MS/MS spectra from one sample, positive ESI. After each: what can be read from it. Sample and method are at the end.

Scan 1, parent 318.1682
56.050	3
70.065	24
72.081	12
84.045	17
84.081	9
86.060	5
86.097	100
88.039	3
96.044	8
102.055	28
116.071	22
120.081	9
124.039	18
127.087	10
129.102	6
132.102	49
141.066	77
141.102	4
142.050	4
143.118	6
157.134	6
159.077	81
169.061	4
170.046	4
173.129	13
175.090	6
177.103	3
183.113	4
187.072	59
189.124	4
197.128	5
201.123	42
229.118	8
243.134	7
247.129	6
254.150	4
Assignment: Fragments with one fitting formula: 173.129 C8H17N2O2+, 157.134 C8H17N2O+, 143.118 C7H15N2O+, 141.066 C6H9N2O2+, 132.102 C6H14NO2+, 129.102 C6H13N2O+, 127.087 C6H11N2O+, 124.039 C6H6NO2+, 120.081 C8H10N+, 116.071 C5H10NO2+, 102.055 C4H8NO2+, 96.044 C5H6NO+, 86.097 C5H12N+, 86.060 C4H8NO+, 84.081 C5H10N+, 84.045 C4H6NO+, 72.081 C4H10N+, 70.065 C4H8N+. tR 110 s.

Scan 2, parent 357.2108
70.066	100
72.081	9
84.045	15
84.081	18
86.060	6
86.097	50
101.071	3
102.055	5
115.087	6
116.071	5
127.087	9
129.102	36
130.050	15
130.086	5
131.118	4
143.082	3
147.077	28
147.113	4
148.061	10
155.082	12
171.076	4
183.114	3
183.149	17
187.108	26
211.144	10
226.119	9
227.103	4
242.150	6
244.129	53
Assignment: Fragments with one fitting formula: 155.082 C7H11N2O2+, 148.061 C5H10NO4+, 147.077 C5H11N2O3+, 130.050 C5H8NO3+, 129.102 C6H13N2O+, 127.087 C6H11N2O+, 115.087 C5H11N2O+, 102.055 C4H8NO2+, 86.097 C5H12N+, 86.060 C4H8NO+, 84.081 C5H10N+, 84.045 C4H6NO+, 72.081 C4H10N+, 70.066 C4H8N+. tR 73 s.

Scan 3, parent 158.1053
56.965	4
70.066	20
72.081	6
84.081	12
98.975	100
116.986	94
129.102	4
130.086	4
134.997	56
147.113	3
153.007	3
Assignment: Fragments with one fitting formula: 84.081 C5H10N+. tR 60 s.

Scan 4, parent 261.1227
68.050	4	C4H6N+ (loss of C10H11NO3)
70.066	33	C4H8N+ (loss of C10H9NO3)
84.045	8	C4H6NO+ (loss of C10H11NO2)
84.081	3	C5H10N+ (loss of C9H7NO3)
86.060	20	C4H8NO+ (loss of C10H9NO2)
86.097	43	C5H12N+ (loss of C9H5NO3)
98.060	6	C5H8NO+ (loss of C9H9NO2)
102.055	3
107.049	7	C7H7O+ (loss of C7H10N2O2)
114.055	11	C5H8NO2+ (loss of C9H9NO)
120.081	74	C8H10N+ (loss of C6H7NO3)
129.102	2
130.050	4	C5H8NO3+ (loss of C9H9N)
132.102	9
136.076	37	C8H10NO+ (loss of C6H7NO2)
147.044	3
148.061	8
150.059	3
155.081	6	C7H11N2O2+ (loss of C7H6O)
167.082	5	C8H11N2O2+ (loss of C6H6O)
170.069	2
170.097	9	C12H12N+ (loss of C2H5NO3)
184.076	4	C12H10NO+ (loss of C2H7NO2)
188.071	4	C11H10NO2+ (loss of C3H7NO)
188.107	3	C12H14NO+ (loss of C2H3NO2)
197.091	3	C9H13N2O3+ (loss of C5H4)
197.128	10
213.087	2
215.118	4	C13H15N2O+ (loss of CH2O2)
233.129	9	C13H17N2O2+ (loss of CO)
243.134	3
244.097	6	C14H14NO3+ (loss of NH3)
261.123	100	precursor
Assignment: [M+H]+ of C14H16N2O3; probably cyclo(tyrosyl-prolyl), O=C1NC(Cc2ccc(O)cc2)C(=O)N2CCCC12 or a near isomer. tR 40 s.
Ranked candidates for C14H16N2O3 [M+H]+: cyclo(Phe-4-Hyp), O=C1C(Cc2ccccc2)N=C(O)C2CC(O)CN12: 0.28 | cyclo(tyrosyl-prolyl), O=C1NC(Cc2ccc(O)cc2)C(=O)N2CCCC12: 0.25 | cyclo(-L-Phe-D-6-Hyp), O=C1C(Cc2ccccc2)N=C(O)C2(O)CCCN12: 0.12 | other: 0.35

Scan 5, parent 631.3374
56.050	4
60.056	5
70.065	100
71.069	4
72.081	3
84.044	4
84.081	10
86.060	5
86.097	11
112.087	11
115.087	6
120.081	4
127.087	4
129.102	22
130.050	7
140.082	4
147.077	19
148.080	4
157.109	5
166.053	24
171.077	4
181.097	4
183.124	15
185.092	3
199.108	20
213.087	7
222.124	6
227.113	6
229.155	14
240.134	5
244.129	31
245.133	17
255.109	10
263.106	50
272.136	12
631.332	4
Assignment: Fragments with one fitting formula: 147.077 C5H11N2O3+, 130.050 C5H8NO3+, 129.102 C6H13N2O+, 115.087 C5H11N2O+, 112.087 C5H10N3+, 86.097 C5H12N+, 84.081 C5H10N+, 70.065 C4H8N+. tR 70 s.

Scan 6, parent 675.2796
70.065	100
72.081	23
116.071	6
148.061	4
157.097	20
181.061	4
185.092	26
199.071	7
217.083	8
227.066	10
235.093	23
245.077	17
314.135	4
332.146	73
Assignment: Fragments with one fitting formula: 157.097 C7H13N2O2+, 116.071 C5H10NO2+, 72.081 C4H10N+, 70.065 C4H8N+. tR 124 s.

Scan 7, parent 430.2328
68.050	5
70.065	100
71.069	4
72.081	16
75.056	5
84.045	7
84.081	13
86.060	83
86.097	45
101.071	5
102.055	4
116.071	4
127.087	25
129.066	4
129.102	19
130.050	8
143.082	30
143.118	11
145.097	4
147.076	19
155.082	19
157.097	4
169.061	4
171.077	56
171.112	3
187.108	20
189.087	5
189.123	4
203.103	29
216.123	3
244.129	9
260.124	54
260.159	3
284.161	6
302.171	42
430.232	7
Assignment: Fragments with one fitting formula: 171.077 C7H11N2O3+, 155.082 C7H11N2O2+, 147.076 C5H11N2O3+, 143.118 C7H15N2O+, 143.082 C6H11N2O2+, 130.050 C5H8NO3+, 129.102 C6H13N2O+, 127.087 C6H11N2O+, 101.071 C4H9N2O+, 86.097 C5H12N+, 86.060 C4H8NO+, 84.081 C5H10N+, 84.045 C4H6NO+, 75.056 C2H7N2O+, 72.081 C4H10N+, 70.065 C4H8N+, 68.050 C4H6N+. tR 71 s.

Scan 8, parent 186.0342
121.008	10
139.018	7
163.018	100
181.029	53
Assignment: Reads as metal adduct ion. tR 37 s.

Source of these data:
Organism or sample type: Bacteroides thetaiotaomicron
Acquired on: Q Exactive
Sample metadata: extract: C18 SPE, methanol-water (1:1); medium: PSB; treatment: Pickles extract; method: C18 reverse phase, positive mode, Q Exactive; strain: VPI-5482; time: 72 h
Study: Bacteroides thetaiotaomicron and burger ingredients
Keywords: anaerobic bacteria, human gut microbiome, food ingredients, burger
